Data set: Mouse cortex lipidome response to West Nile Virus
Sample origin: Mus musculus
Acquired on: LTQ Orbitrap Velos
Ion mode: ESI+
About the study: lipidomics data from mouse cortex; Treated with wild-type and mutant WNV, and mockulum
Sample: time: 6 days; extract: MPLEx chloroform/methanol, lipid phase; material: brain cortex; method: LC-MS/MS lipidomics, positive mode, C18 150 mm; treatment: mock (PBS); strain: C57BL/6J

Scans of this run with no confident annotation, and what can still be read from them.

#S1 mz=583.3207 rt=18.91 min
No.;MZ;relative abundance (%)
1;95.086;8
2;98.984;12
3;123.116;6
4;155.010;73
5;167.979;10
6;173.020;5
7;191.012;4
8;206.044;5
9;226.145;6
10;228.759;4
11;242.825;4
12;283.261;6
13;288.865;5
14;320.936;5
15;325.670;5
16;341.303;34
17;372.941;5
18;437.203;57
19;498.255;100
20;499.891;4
Best ion formula, uncertain: C27H52O11P+. This scan alone may not settle the call.

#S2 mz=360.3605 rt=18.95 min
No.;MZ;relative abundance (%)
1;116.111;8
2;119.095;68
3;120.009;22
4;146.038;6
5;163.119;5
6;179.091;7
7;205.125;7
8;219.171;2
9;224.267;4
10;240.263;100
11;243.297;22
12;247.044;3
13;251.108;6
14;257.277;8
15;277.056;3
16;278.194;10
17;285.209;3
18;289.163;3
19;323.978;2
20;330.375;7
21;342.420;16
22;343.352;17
The ion is C25H46N+. This scan alone may not settle the call. Much of the strong signal is not assigned to this ion.

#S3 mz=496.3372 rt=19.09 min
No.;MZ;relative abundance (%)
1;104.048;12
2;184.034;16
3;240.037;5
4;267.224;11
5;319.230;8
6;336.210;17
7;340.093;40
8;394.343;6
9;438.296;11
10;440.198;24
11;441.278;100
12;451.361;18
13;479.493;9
Best ion formula, uncertain: C24H51NO7P+.

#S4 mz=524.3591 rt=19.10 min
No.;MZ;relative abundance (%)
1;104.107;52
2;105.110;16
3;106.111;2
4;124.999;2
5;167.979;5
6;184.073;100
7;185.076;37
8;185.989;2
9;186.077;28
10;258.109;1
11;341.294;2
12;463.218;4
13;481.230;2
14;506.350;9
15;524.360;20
Best ion formula, uncertain: C26H53NO7P+. The selected precursor is its M+2 isotope peak. (p = 0.78)

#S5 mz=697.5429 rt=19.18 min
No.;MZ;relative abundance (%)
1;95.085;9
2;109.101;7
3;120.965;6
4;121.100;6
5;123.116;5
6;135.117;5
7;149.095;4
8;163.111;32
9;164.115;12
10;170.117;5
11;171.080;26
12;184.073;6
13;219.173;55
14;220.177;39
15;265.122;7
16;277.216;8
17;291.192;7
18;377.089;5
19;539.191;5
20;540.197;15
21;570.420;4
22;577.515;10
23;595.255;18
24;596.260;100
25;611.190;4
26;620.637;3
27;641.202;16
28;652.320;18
By mass alone: 170.117 C9H16NO2+, 123.116 C9H15+, 109.101 C8H13+, 95.085 C7H11+. No confident formula. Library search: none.

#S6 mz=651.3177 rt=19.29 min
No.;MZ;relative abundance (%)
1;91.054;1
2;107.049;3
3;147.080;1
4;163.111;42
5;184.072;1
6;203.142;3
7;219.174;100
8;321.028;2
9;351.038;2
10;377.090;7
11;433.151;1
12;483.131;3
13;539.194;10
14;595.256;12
Mass differences fit C4H8 to 595.256. Ranked ion formulas (unconfirmed): C30H51O15+ 0.66. If right, neutral C30H50O15, [M+H]+. If C30H51O15+: main product ions: 595.256 C26H43O15+, 539.194 C22H35O15+, 377.090 C11H21O14+, 219.174 C15H23O+, 163.111 C11H15O+. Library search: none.

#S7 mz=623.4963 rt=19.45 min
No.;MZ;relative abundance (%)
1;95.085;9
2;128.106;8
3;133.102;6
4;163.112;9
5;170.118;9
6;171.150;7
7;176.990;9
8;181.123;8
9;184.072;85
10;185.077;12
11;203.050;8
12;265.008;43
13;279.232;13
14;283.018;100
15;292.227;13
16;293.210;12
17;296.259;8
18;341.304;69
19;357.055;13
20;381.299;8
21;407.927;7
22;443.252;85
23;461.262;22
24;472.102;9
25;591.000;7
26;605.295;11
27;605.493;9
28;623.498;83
By mass alone: 163.112 C11H15O+, 133.102 C10H13+, 128.106 C7H14NO+, 95.085 C7H11+. No confident formula. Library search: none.

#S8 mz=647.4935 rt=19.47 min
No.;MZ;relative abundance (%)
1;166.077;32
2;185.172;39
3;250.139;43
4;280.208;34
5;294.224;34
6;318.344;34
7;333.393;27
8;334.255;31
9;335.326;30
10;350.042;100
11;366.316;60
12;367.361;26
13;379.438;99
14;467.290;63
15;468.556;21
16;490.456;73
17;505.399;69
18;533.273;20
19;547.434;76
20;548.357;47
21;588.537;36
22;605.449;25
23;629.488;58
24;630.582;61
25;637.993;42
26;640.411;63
Best ion formula, uncertain: C36H68N2NaO6+. This scan alone may not settle the call.

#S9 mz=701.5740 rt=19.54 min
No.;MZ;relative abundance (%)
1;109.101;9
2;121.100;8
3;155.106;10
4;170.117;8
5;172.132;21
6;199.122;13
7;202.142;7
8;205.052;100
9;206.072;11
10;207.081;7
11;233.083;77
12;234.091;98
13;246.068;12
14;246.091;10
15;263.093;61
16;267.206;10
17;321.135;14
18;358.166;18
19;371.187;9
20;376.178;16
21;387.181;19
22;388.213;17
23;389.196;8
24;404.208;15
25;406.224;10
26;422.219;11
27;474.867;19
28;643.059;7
By mass alone: 155.106 C9H15O2+, 121.100 C9H13+, 109.101 C8H13+. No confident formula. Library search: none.

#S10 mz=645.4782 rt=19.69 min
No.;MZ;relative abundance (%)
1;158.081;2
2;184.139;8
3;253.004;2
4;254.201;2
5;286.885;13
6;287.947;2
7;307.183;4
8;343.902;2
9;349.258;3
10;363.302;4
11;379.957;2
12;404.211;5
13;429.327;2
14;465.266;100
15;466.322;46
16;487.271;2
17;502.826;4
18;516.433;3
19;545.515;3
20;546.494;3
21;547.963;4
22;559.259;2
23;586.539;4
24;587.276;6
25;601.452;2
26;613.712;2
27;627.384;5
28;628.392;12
Best ion formula, uncertain: C36H66N2NaO6+. This scan alone may not settle the call. Much of the strong signal is not assigned to this ion.

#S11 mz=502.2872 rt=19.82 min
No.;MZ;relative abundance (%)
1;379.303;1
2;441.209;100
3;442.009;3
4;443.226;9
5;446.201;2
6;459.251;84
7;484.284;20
Best ion formula, uncertain: C23H46NNaO7P+.

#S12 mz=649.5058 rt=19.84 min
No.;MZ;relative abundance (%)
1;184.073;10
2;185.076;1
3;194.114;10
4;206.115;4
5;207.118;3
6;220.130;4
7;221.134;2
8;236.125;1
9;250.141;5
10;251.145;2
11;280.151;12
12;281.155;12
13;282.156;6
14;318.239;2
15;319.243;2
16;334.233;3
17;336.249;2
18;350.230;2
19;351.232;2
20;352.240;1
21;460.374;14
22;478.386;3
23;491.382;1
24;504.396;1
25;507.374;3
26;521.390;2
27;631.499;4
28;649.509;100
Mass differences fit H2O to 631.499. No confident formula. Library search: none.

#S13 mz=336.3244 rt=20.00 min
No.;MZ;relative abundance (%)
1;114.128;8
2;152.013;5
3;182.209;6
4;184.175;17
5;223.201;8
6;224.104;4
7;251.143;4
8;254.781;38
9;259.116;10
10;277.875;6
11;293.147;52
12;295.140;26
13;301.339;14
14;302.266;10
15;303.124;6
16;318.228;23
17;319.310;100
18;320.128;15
The ion is C22H42NO+. This scan alone may not settle the call. Much of the strong signal is not assigned to this ion.

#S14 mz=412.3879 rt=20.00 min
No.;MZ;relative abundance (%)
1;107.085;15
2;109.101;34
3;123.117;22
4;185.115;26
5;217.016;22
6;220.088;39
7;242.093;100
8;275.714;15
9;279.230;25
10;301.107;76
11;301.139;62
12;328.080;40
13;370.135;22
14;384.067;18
By mass alone: 123.117 C9H15+, 109.101 C8H13+, 107.085 C8H11+. No confident formula. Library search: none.

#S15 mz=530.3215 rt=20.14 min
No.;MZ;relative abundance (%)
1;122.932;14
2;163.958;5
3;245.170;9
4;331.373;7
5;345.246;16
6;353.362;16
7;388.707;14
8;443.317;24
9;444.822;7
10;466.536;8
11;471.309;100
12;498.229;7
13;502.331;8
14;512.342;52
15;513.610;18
The ion is C27H49NO7P+. This scan alone may not settle the call.
